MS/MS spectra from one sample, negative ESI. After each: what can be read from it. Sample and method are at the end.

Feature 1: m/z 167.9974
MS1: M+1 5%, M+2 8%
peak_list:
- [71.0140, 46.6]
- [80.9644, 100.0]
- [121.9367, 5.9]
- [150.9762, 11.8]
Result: Likely cysteic acid, NC(CS(=O)(=O)O)C(=O)O (C3H7NO5S, [M-H]-). Class: Carboxylic acids and derivatives. Confidence 0.77. RT = 6.1 min.
Candidates for C3H7NO5S [M-H]-, with the chance of each: cysteic acid, NC(CS(=O)(=O)O)C(=O)O (0.77); other (0.23)
Peak assignments: 71.0140 C3H3O2-; 80.9644 HO3S-

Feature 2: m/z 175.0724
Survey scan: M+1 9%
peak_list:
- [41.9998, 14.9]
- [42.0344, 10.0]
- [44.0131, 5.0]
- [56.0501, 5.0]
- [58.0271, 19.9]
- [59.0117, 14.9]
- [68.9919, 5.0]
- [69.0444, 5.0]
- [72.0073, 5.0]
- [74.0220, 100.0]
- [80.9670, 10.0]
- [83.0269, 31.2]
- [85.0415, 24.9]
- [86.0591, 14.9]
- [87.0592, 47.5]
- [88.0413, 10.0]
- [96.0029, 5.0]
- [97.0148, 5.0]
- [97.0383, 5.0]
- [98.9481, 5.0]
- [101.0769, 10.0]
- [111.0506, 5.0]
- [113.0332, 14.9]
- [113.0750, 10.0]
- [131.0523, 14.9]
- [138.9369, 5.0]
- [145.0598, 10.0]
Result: Best ion formula, uncertain: C6H11N2O4-. Much of the strong signal is not assigned to this ion. RT = 6.1 min

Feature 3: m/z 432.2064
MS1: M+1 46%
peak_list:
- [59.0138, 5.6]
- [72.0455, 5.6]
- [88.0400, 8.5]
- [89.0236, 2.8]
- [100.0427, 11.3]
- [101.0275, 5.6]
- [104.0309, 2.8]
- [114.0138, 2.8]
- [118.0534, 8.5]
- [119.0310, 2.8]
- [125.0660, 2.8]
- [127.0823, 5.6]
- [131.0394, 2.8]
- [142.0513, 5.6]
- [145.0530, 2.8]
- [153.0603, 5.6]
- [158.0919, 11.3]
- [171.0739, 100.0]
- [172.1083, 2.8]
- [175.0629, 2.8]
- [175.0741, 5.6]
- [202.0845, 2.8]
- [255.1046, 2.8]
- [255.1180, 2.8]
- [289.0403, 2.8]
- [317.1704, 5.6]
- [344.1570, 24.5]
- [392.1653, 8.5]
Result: Fragments with one fitting formula: 142.0513 C6H8NO3-, 88.0400 C3H6NO2-, 72.0455 C3H6NO-, 59.0138 C2H3O2-. RT = 6.1 min

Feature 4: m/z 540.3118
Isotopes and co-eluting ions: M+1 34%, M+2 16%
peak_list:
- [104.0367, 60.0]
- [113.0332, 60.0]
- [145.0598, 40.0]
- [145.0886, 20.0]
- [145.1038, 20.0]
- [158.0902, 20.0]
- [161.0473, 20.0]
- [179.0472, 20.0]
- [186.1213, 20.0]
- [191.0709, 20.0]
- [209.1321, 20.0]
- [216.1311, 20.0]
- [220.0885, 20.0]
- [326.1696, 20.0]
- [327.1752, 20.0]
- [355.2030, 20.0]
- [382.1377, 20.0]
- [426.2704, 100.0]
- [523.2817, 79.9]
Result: Neutral losses: NH3 to 523.2817. RT = 6.1 min

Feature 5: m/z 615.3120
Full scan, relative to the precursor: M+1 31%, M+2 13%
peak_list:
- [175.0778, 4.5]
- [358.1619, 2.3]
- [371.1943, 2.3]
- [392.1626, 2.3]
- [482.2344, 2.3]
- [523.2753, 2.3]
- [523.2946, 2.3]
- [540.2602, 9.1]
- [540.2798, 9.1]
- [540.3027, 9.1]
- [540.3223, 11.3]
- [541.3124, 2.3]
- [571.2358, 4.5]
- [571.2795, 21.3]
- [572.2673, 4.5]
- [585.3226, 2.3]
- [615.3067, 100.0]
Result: Neutral losses: C2H2O3 to 541.3124, C2H5NO2 to 540.2798. RT = 6.1 min

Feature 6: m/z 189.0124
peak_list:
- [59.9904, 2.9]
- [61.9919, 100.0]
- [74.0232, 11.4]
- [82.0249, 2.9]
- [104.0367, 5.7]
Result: Ranked ion formulas (unconfirmed): C11H6ClO- 0.33. RT = 6.1 min

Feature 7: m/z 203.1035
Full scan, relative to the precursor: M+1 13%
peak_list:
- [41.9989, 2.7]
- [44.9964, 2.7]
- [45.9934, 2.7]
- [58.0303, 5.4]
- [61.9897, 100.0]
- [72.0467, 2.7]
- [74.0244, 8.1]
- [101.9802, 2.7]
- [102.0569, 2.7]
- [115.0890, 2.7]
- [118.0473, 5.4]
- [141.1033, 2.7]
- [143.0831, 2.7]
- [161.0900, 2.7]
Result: Composition C8H15N2O4-; not identified further. RT = 6.1 min

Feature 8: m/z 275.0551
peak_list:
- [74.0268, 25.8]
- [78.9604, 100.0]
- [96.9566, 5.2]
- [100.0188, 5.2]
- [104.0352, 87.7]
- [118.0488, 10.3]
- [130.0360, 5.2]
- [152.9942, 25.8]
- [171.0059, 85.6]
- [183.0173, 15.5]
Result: Fragments with one fitting formula: 104.0352 C3H6NO3-. Ranked ion formulas (unconfirmed): C9H12ClN4O4- 0.10. RT = 6.1 min

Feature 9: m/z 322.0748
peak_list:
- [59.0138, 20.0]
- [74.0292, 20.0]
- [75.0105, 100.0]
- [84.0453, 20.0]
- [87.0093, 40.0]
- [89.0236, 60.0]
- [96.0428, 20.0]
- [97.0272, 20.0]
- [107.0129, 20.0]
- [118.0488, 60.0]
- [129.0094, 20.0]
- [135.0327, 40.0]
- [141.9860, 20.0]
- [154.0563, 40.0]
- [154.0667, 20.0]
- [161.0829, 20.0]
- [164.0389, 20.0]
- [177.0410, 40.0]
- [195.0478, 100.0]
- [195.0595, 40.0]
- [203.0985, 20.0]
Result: Fragments with one fitting formula: 89.0236 C3H5O3-, 87.0093 C3H3O3-, 84.0453 C4H6NO-, 59.0138 C2H3O2-. Possible markers: 89.0236 (lactate). The spectrum may be mixed. RT = 6.1 min

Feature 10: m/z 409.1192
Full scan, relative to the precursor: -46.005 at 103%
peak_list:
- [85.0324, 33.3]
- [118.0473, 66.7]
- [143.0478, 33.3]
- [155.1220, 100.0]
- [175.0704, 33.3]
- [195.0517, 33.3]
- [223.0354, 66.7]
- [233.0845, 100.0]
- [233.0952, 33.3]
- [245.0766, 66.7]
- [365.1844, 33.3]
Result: Best ion formula, uncertain: C17H21N4O6S-. Confidence 0.63. RT = 6.1 min.
Peak assignments: 143.0478 C8H5N3-•; 195.0517 C7H7N4O3-; 223.0354 C9H7N2O5-; 233.0952 C9H17N2O3S-

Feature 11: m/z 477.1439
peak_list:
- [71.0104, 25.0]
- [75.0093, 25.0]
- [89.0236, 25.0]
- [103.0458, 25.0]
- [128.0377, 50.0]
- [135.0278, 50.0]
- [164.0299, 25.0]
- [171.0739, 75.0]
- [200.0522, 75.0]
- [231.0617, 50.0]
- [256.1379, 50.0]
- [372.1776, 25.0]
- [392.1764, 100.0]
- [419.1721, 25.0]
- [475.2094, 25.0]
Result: Fragments with one fitting formula: 89.0236 C3H5O3-, 75.0093 C2H3O3-. Possible markers: 89.0236 (lactate). The spectrum may be mixed. RT = 6.1 min

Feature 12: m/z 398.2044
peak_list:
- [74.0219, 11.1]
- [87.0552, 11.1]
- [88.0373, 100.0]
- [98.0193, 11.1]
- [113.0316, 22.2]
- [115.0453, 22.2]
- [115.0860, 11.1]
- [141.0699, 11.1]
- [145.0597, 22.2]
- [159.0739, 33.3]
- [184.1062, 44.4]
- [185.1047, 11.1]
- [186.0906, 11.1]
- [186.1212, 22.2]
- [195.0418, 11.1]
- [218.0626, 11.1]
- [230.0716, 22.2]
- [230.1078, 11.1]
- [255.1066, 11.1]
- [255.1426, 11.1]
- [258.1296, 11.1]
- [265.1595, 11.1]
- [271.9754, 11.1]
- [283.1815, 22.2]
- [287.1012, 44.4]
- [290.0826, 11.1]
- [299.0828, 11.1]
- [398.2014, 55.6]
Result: Best ion formula, uncertain: C17H28N5O6-. RT = 6.1 min

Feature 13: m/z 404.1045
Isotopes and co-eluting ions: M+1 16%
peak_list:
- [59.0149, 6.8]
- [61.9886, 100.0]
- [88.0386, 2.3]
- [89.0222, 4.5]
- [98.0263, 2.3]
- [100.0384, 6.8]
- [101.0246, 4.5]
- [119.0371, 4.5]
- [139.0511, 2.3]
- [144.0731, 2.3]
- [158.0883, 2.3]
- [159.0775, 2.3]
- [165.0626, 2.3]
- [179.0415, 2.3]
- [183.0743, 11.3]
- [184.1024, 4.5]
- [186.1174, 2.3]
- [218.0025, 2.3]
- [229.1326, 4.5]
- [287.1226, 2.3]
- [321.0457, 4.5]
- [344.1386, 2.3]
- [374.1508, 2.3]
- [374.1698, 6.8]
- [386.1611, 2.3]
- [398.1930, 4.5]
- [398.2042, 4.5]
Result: Best ion formula, uncertain: C12H22NO14-. Confidence 0.52. RT = 6.1 min.
Peak assignments: 59.0149 C2H3O2-; 101.0246 C4H5O3-; 321.0457 C11H13O11-

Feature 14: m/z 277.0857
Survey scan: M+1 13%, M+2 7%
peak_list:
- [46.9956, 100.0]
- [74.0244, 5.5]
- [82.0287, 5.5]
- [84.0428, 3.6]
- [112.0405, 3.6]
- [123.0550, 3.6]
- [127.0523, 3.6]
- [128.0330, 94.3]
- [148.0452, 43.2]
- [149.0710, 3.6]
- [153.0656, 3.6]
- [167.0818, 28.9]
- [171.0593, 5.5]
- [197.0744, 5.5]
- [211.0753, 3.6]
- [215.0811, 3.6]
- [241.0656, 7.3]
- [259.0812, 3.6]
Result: Composition C10H17N2O5S-; not identified further. RT = 6.2 min

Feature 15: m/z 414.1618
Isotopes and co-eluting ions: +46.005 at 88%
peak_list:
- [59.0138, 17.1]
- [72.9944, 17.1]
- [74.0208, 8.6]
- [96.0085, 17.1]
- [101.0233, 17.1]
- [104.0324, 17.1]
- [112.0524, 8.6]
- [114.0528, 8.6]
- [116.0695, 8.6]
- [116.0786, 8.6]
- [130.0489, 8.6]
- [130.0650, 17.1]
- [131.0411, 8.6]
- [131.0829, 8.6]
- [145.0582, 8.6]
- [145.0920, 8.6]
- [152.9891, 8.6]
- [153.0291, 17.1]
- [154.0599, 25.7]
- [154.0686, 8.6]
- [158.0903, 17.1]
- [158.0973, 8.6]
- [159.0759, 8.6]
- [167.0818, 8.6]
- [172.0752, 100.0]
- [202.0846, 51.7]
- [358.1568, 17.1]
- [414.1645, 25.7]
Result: Fragments with one fitting formula: 158.0973 C11H12N-, 59.0138 C2H3O2-. RT = 6.2 min

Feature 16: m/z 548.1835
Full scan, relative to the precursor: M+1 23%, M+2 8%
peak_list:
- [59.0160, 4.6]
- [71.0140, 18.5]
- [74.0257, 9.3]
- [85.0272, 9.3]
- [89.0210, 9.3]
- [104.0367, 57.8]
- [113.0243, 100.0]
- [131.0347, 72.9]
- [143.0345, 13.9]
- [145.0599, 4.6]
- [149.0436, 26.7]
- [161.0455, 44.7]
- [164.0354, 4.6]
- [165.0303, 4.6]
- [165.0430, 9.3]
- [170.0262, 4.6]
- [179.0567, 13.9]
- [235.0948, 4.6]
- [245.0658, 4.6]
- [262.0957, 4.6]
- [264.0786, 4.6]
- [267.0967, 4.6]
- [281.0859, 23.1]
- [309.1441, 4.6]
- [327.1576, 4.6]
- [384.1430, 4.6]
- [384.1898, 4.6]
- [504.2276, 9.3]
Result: Fragments with one fitting formula: 113.0243 C5H5O3-, 74.0257 C2H4NO2-, 71.0140 C3H3O2-. Possible markers: 113.0243 (hexuronic acid or hexose fragment). Ranked ion formulas (unconfirmed): C32H26N3O6- 0.09. RT = 6.2 min

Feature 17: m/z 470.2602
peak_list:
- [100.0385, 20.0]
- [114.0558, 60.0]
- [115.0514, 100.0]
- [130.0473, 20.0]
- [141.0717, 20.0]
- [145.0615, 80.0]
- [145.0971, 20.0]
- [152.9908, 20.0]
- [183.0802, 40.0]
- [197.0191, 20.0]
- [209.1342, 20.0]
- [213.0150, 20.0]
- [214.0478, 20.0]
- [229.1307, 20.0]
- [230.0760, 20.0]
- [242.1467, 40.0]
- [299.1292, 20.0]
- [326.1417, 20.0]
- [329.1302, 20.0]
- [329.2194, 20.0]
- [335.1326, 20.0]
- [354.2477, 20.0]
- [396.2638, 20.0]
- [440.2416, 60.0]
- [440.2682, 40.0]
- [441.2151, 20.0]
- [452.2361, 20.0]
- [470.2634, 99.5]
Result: Fragments with one fitting formula: 145.0971 C6H13N2O2-, 141.0717 C11H9-, 114.0558 C5H8NO2-. RT = 6.2 min

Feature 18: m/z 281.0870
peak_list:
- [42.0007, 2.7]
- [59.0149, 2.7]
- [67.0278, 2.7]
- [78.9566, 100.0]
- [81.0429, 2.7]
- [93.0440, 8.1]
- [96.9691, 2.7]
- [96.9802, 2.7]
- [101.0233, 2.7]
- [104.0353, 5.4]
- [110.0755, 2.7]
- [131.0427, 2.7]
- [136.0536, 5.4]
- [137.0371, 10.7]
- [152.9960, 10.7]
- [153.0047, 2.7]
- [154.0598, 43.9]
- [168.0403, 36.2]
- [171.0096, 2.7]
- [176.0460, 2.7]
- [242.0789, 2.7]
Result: Fragments with one fitting formula: 168.0403 C6H6N3O3-, 104.0353 C3H6NO3-. RT = 6.2 min

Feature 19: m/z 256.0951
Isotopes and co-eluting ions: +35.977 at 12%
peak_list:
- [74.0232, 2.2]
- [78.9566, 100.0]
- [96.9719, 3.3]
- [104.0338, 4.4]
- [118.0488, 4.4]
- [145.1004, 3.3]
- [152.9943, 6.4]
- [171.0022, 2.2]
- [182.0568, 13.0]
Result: Composition C8H19NO6P-; not identified further. Much of the strong signal is not assigned to this ion. RT = 6.2 min

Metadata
Species: Homo sapiens
Instrument: ABI Sciex 6600 TripleTOF
Genotype: wild type
Material: Cultured cells
Strain: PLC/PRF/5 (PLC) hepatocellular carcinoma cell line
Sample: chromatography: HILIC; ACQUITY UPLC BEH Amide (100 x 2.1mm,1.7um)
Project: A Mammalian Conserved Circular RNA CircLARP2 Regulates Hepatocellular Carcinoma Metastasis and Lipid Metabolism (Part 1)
